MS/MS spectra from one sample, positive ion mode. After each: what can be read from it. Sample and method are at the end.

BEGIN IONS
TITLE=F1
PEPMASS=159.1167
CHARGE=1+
55.9349 5
90.9476 2
97.0075 4
105.0698 5 C8H9+ loss of C4H6
106.9918 5
113.9635 5
117.0698 4 C9H9+ loss of C3H6
119.0854 7 C9H11+ loss of C3H4
125.0024 12
128.9506 6
129.0697 3 C10H9+ loss of C2H6
131.0854 11 C10H11+ loss of C2H4
131.9743 2
135.9452 3
144.0932 21 C11H12+•
146.9610 3
157.1010 2
159.1167 100 C12H15+ precursor
END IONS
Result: Tentative composition C12H15+. Observed at 147 s.

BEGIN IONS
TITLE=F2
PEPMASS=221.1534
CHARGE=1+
69.0701 33 C5H9+
73.0650 35 C4H9O+
81.0700 5 C6H9+
93.0698 7 C7H9+
97.0647 13 C6H9O+
105.0697 8 C8H9+
107.0854 7 C8H11+
115.0752 54 C6H11O2+
119.0854 71 C9H11+
120.0887 8
121.1010 10 C9H13+
133.1010 8 C10H13+ loss of C4H8O2
159.1167 100 C12H15+ loss of C2H6O2
160.1201 14
161.1324 32 C12H17+ loss of C2H4O2
175.1480 8 C13H19+ loss of CH2O2
203.1429 16 C14H19O+ loss of H2O
221.1535 7 C14H21O2+ precursor
END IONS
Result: Ion C14H21O2+, likely [M+H]+ of C14H20O2; structure open. Observed at 146 s.

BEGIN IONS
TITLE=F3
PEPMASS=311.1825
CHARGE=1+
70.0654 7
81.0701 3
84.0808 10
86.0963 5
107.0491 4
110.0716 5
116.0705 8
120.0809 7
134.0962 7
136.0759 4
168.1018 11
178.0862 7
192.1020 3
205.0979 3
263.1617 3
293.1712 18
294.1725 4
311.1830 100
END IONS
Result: Neutral losses: H2O to 293.1712. Low-mass fragments fit 136.0759 C8H10NO+, 134.0962 C9H12N+, 120.0809 C8H10N+, 116.0705 C5H10NO2+, 86.0963 C5H12N+, 84.0808 C5H10N+, 81.0701 C6H9+, 70.0654 C4H8N+. Often a marker: 136.0759 (tyrosine immonium), 120.0809 (phenylalanine immonium), 86.0963 (leucine or isoleucine immonium); isomers are possible. Observed at 150 s.

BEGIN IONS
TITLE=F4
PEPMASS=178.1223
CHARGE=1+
58.0656 21 C3H8N+
59.0733 2
84.0808 1
88.0215 2
91.0541 12 C7H7+ loss of C4H9NO
104.0780 1
117.0333 3
117.0860 2
119.0490 49 C8H7O+ loss of C3H9N
120.0523 5
128.9505 2
133.1009 1
145.0283 10
145.1171 4
146.0317 1
149.0593 2
155.9742 1
178.1224 100 C11H16NO+ precursor
END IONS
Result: Composition C11H16NO+; not identified further. A better scan would help confirm this. Observed at 149 s.
Possible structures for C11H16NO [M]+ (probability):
(3-formylphenyl)methyl-trimethylazanium, C[N+](C)(C)Cc1cccc(C=O)c1, p=31%
(2-formylphenyl)methyl-trimethylazanium, C[N+](C)(C)Cc1ccccc1C=O, p=25%
trimethyl(phenacyl)azanium, C[N+](C)(C)CC(=O)c1ccccc1, p=14%
(4-formylphenyl)methyl-trimethylazanium, C[N+](C)(C)Cc1ccc(C=O)cc1, p=3%
not listed, p=27%

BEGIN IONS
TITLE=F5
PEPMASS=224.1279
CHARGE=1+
81.0699 30 C6H9+
93.0698 36 C7H9+
95.0855 57 C7H11+
107.0854 23 C8H11+
109.1010 24 C8H13+
119.0491 17 C8H7O+
121.0647 23 C8H9O+
123.1166 15 C9H15+
134.0962 23
147.0436 18 C9H7O2+ loss of C3H11NO
149.0721 22
158.0778 19
165.0545 45 C9H9O3+ loss of C3H9N
175.0388 53
178.0861 25 C10H12NO2+ loss of C2H6O
181.0864 23 C10H13O3+ loss of C2H5N
207.0650 70
224.1281 100 C12H18NO3+ precursor
END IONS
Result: Tentative composition C12H18NO3+. Observed at 149 s.

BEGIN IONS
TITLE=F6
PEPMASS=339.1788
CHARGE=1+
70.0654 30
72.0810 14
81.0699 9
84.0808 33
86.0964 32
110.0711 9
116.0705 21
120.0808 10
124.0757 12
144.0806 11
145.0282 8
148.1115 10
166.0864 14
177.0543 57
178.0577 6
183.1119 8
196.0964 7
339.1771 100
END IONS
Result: Tentative formulas, best first: C12H28N4O5P+ 0.61. The first would be C12H27N4O5P as [M+H]+. If C12H28N4O5P+: assigned ions: 183.1119 C9H15N2O2+, 166.0864 C9H12NO2+, 148.1115 C10H14N+, 144.0806 C10H10N+, 124.0757 C7H10NO+, 120.0808 C8H10N+, 116.0705 C5H10NO2+, 110.0711 C5H8N3+, 86.0964 C5H12N+, 84.0808 C5H10N+, 81.0699 C6H9+, 72.0810 C4H10N+, 70.0654 C4H8N+. Observed at 150 s.

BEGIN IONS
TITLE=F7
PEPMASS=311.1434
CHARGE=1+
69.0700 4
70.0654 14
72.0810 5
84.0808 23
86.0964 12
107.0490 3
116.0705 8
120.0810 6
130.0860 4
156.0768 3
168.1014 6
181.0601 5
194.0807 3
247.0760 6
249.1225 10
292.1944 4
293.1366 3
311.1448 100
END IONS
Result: Low-mass fragments fit 120.0810 C8H10N+, 116.0705 C5H10NO2+, 86.0964 C5H12N+, 84.0808 C5H10N+, 72.0810 C4H10N+, 70.0654 C4H8N+, 69.0700 C5H9+. Often a marker: 120.0810 (phenylalanine immonium), 86.0964 (leucine or isoleucine immonium), 84.0808 (lysine or pipecolate immonium); isomers are possible. Tentative formulas, best first: C11H23N2O8+ 0.45; C15H23N2O3S+ 0.08. Observed at 146 s.

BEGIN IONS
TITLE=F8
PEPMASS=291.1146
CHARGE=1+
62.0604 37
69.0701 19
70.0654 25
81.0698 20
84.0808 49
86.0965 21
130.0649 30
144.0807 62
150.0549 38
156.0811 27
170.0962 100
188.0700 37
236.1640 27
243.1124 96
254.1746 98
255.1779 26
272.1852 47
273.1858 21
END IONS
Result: Reads as calcium adduct ion (CaC9H23N4O2S+). Observed at 148 s.

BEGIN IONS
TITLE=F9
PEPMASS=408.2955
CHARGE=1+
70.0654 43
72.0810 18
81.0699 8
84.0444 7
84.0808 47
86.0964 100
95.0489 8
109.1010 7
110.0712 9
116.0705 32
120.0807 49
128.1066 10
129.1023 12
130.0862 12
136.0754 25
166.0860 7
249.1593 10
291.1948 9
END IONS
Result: Low-mass fragments fit 129.1023 C6H13N2O+, 120.0807 C8H10N+, 116.0705 C5H10NO2+, 109.1010 C8H13+, 86.0964 C5H12N+, 84.0808 C5H10N+, 84.0444 C4H6NO+, 81.0699 C6H9+, 72.0810 C4H10N+, 70.0654 C4H8N+. Often a marker: 120.0807 (phenylalanine immonium), 86.0964 (leucine or isoleucine immonium), 84.0808 (lysine or pipecolate immonium); isomers are possible. Tentative formulas, best first: C20H42NO7+ 0.40; C21H38N5O3+ 0.13. Observed at 154 s.

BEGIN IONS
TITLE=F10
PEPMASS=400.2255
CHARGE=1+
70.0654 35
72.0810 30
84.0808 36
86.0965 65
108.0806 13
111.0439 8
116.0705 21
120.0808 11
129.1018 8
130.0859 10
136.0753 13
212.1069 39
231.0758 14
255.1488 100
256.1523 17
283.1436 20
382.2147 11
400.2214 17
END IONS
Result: Neutral losses: H2O to 382.2147. Low-mass fragments fit 120.0808 C8H10N+, 116.0705 C5H10NO2+, 108.0806 C7H10N+, 86.0965 C5H12N+, 84.0808 C5H10N+, 72.0810 C4H10N+, 70.0654 C4H8N+. Often a marker: 86.0965 (leucine or isoleucine immonium), 84.0808 (lysine or pipecolate immonium), 70.0654 (proline immonium); isomers are possible. Observed at 154 s.

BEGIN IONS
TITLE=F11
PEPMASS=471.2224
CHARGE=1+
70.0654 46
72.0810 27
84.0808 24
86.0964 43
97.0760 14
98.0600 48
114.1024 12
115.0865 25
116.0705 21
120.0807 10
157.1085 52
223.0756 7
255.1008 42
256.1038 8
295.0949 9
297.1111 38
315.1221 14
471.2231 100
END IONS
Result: Low-mass fragments fit 120.0807 C8H10N+, 116.0705 C5H10NO2+, 115.0865 C5H11N2O+, 97.0760 C5H9N2+, 86.0964 C5H12N+, 84.0808 C5H10N+, 72.0810 C4H10N+, 70.0654 C4H8N+. Often a marker: 120.0807 (phenylalanine immonium), 86.0964 (leucine or isoleucine immonium), 84.0808 (lysine or pipecolate immonium); isomers are possible. Observed at 151 s.

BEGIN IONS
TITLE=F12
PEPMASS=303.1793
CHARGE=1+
69.0702 14 C5H9+
73.0650 16 C4H9O+
84.0809 5
97.0648 10 C6H9O+
115.0753 93 C6H11O2+
116.0786 7
119.0854 37 C9H11+
121.1011 7 C9H13+
159.1168 63 C12H15+
160.1201 9
161.1324 7 C12H17+
163.1116 7 C11H15O+
180.1017 10
203.1429 100 C14H19O+
204.1463 18
221.1535 18 C14H21O2+ loss of CH6O4
231.1377 12 C15H19O2+ loss of H8O4
249.1485 6 C15H21O3+ loss of 3 H2O
END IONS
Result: Ion C15H27O6+, likely [M+H]+ of C15H26O6; structure open. Observed at 148 s.

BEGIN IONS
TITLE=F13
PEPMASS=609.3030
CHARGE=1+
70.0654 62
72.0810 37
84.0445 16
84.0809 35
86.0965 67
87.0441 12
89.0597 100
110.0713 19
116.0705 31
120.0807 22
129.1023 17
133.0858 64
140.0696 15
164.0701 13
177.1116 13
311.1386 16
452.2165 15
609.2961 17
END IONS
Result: Low-mass fragments fit 120.0807 C8H10N+, 116.0705 C5H10NO2+, 89.0597 C4H9O2+, 87.0441 C4H7O2+, 86.0965 C5H12N+, 84.0809 C5H10N+, 84.0445 C4H6NO+, 72.0810 C4H10N+, 70.0654 C4H8N+. Often a marker: 120.0807 (phenylalanine immonium), 89.0597 (polyethylene glycol unit), 86.0965 (leucine or isoleucine immonium); isomers are possible. Observed at 150 s.

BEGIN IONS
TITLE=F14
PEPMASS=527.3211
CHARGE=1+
70.0653 100 C4H8N+
72.0810 52 C4H10N+
84.0445 19 C4H6NO+
84.0808 43 C5H10N+
86.0964 97 C5H12N+
101.0711 13 C4H9N2O+
110.0711 15 C5H8N3+
116.0705 31 C5H10NO2+
120.0807 16 C8H10N+
127.0864 65 C6H11N2O+
155.0813 76 C7H11N2O2+
168.1131 38 C8H14N3O+
185.1396 16 C8H17N4O+
242.1497 44 C11H20N3O3+
243.1327 21 C11H19N2O4+
260.1604 18 C11H22N3O4+
268.1651 13 C13H22N3O3+
509.2390 18
END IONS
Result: Ion C24H43N6O7+, likely [M+H]+ of C24H42N6O7; structure open. Likely class: Polypeptides. Observed at 149 s.

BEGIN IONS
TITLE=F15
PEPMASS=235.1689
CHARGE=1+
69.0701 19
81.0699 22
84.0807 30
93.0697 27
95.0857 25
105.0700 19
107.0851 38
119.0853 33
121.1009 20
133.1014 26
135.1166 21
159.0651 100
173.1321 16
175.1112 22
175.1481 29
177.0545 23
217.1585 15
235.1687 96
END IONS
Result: Neutral losses: H2O to 217.1585, C2H4O2 to 175.1481. Low-mass fragments fit 173.1321 C13H17+, 135.1166 C10H15+, 133.1014 C10H13+, 121.1009 C9H13+, 119.0853 C9H11+, 107.0851 C8H11+, 105.0700 C8H9+, 95.0857 C7H11+, 93.0697 C7H9+, 84.0807 C5H10N+, 81.0699 C6H9+, 69.0701 C5H9+. Often a marker: 84.0807 (lysine or pipecolate immonium); isomers are possible. Observed at 151 s.

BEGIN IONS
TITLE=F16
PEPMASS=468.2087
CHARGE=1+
70.0654 25 C4H8N+
72.0810 16 C4H10N+
84.0808 23 C5H10N+
86.0964 27 C5H12N+
116.0705 17 C5H10NO2+
120.0806 10 C8H10N+
130.0860 7
140.0704 32 C7H10NO2+
148.0755 30 C9H10NO+
239.1176 11 C15H15N2O+
261.1234 7
267.1121 12 C16H15N2O2+
287.1384 42 C16H19N2O3+
288.1420 8
299.1378 24
327.1331 100
328.1367 21
468.2118 9 C23H31N3NaO6+ precursor
END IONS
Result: Tentative composition C23H31N3NaO6+. This ion alone may not settle the call. Observed at 152 s.

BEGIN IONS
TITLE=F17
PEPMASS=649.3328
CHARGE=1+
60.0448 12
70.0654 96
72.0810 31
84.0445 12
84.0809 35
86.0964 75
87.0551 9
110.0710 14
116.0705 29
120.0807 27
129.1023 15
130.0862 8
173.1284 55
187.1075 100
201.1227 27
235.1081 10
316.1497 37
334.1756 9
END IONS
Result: Low-mass fragments fit 120.0807 C8H10N+, 116.0705 C5H10NO2+, 110.0710 C5H8N3+, 87.0551 C3H7N2O+, 86.0964 C5H12N+, 84.0809 C5H10N+, 84.0445 C4H6NO+, 72.0810 C4H10N+, 70.0654 C4H8N+, 60.0448 C2H6NO+. Often a marker: 120.0807 (phenylalanine immonium), 86.0964 (leucine or isoleucine immonium), 84.0809 (lysine or pipecolate immonium); isomers are possible. Observed at 154 s.

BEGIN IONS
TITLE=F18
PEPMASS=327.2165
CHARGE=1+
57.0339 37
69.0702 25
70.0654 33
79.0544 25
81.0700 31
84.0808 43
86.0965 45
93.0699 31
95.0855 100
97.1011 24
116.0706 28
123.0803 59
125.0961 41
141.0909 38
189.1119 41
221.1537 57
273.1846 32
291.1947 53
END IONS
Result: Neutral losses: 2 H2O to 291.1947, 3 H2O to 273.1846. Low-mass fragments fit 116.0706 C5H10NO2+, 97.1011 C7H13+, 95.0855 C7H11+, 93.0699 C7H9+, 86.0965 C5H12N+, 84.0808 C5H10N+, 81.0700 C6H9+, 79.0544 C6H7+, 70.0654 C4H8N+, 69.0702 C5H9+, 57.0339 C3H5O+. Often a marker: 86.0965 (leucine or isoleucine immonium), 84.0808 (lysine or pipecolate immonium), 70.0654 (proline immonium); isomers are possible. Observed at 152 s.

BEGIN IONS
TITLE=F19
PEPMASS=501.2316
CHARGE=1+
70.0654 57 C4H8N+
72.0810 29 C4H10N+
84.0808 28 C5H10N+
86.0965 52 C5H12N+
97.0761 10 C5H9N2+
98.0599 47 C5H8NO+
110.0713 11 C5H8N3+
114.1024 15 C5H12N3+
115.0865 31 C5H11N2O+
116.0705 22 C5H10NO2+
129.1020 12 C6H13N2O+
137.0595 10 C8H9O2+
140.0681 100 C5H11NNaO2+
157.1083 86 C6H13N4O+
285.1113 29
327.1223 43 C19H19O5+
345.1328 15
501.2332 85 C23H34N4NaO7+ precursor
END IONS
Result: Ion C23H34N4NaO7+, likely [M+Na]+ of C23H34N4O7; structure open. This ion alone may not settle the call. Observed at 152 s.

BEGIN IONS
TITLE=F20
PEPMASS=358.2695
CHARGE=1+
70.0653 11 C4H8N+
72.0810 16 C4H10N+
81.0700 4 C6H9+
84.0808 20 C5H10N+
86.0965 100 C5H12N+
87.0998 5
98.0964 20 C6H12N+
116.0706 7 C5H10NO2+
120.0810 5 C8H10N+
137.0596 8 C8H9O2+
142.1225 4 C8H16NO+
156.1383 5 C9H18NO+
157.1335 12 C8H17N2O+
171.1491 11 C9H19N2O+
199.1803 34 C11H23N2O+
227.1758 12 C12H23N2O2+
245.1856 4 C12H25N2O3+
358.2687 11 C18H36N3O4+ precursor
END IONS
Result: Ion C18H36N3O4+, likely [M+H]+ of C18H35N3O4; structure open. Observed at 150 s.
Possible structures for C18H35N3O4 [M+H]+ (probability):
Leu-leu-leu, CC(C)CC(N)C(=O)NC(CC(C)C)C(=O)NC(CC(C)C)C(=O)O, p=15%
Ile-Ile-Ile, CCC(C)C(N)C(=O)NC(C(=O)NC(C(=O)O)C(C)CC)C(C)CC, p=4%
not listed, p=81%

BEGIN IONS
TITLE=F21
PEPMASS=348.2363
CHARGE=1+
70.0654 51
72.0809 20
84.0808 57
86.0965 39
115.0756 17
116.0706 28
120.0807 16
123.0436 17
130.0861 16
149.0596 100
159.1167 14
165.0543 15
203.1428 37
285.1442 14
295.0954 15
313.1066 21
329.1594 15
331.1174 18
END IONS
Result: Low-mass fragments fit 159.1167 C12H15+, 120.0807 C8H10N+, 116.0706 C5H10NO2+, 115.0756 C6H11O2+, 86.0965 C5H12N+, 84.0808 C5H10N+, 72.0809 C4H10N+, 70.0654 C4H8N+. Often a marker: 120.0807 (phenylalanine immonium), 86.0965 (leucine or isoleucine immonium), 84.0808 (lysine or pipecolate immonium); isomers are possible. Tentative formulas, best first: C17H34NO6+ 0.27. Observed at 148 s.

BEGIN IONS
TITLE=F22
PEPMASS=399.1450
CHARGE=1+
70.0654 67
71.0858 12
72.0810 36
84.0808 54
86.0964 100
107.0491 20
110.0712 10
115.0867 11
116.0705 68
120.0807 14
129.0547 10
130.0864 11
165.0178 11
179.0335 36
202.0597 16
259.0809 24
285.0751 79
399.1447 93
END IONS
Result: Low-mass fragments fit 120.0807 C8H10N+, 116.0705 C5H10NO2+, 115.0867 C5H11N2O+, 86.0964 C5H12N+, 84.0808 C5H10N+, 72.0810 C4H10N+, 71.0858 C5H11+, 70.0654 C4H8N+. Often a marker: 86.0964 (leucine or isoleucine immonium), 84.0808 (lysine or pipecolate immonium), 70.0654 (proline immonium); isomers are possible. Tentative formulas, best first: C23H19N4O3+ 0.24; C15H23N6O5S+ 0.20. Observed at 149 s.

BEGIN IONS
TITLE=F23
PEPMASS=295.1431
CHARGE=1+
55.0547 9 C4H7+
59.0496 2 C3H7O+
70.0654 3 C4H8N+
83.0491 4 C5H7O+
84.0808 3 C5H10N+
101.0596 13 C5H9O2+
112.0869 1
195.0914 56 C13H11N2+
196.0949 8
295.1433 100 C18H19N2O2+ precursor
END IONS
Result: [M+H]+ of C18H18N2O2; best candidate, uncertain: 5-(2-phenylbenzimidazol-1-yl)pentanoic acid, O=C(O)CCCCn1c(-c2ccccc2)nc2ccccc21. Observed at 148 s.
Possible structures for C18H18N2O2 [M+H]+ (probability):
5-(2-phenylbenzimidazol-1-yl)pentanoic acid, O=C(O)CCCCn1c(-c2ccccc2)nc2ccccc21, p=62%
5-(acridin-9-ylamino)pentanoic acid, O=C(O)CCCCNc1c2ccccc2nc2ccccc12, p=3%
not listed, p=35%

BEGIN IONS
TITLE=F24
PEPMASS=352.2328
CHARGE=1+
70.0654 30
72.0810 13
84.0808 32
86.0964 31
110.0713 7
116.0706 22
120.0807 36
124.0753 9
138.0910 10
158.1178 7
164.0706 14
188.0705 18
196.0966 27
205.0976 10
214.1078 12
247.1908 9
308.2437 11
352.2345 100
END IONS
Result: Neutral losses: CO2 to 308.2437. Low-mass fragments fit 158.1178 C8H16NO2+, 120.0807 C8H10N+, 116.0706 C5H10NO2+, 86.0964 C5H12N+, 84.0808 C5H10N+, 72.0810 C4H10N+, 70.0654 C4H8N+. Often a marker: 120.0807 (phenylalanine immonium), 86.0964 (leucine or isoleucine immonium), 84.0808 (lysine or pipecolate immonium); isomers are possible. Tentative formulas, best first: C16H34NO7+ 0.35. Observed at 153 s.

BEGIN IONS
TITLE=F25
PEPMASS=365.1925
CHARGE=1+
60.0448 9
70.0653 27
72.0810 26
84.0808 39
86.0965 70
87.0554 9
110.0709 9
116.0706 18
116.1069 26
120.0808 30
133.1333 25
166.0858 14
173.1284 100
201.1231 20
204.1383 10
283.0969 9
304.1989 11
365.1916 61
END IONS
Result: Low-mass fragments fit 133.1333 C6H17N2O+, 120.0808 C8H10N+, 116.0706 C5H10NO2+, 110.0709 C5H8N3+, 87.0554 C3H7N2O+, 86.0965 C5H12N+, 84.0808 C5H10N+, 72.0810 C4H10N+, 70.0653 C4H8N+, 60.0448 C2H6NO+. Often a marker: 120.0808 (phenylalanine immonium), 86.0965 (leucine or isoleucine immonium), 84.0808 (lysine or pipecolate immonium); isomers are possible. Observed at 150 s.

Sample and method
Sample origin: Mus musculus
Acquired on: Q Exactive
Preparation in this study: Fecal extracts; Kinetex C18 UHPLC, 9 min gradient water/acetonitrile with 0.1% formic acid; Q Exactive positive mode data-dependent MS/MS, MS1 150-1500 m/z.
Method: C18 UHPLC, Q Exactive, positive mode
Strain: C57BL/6N
Material: feces
Project: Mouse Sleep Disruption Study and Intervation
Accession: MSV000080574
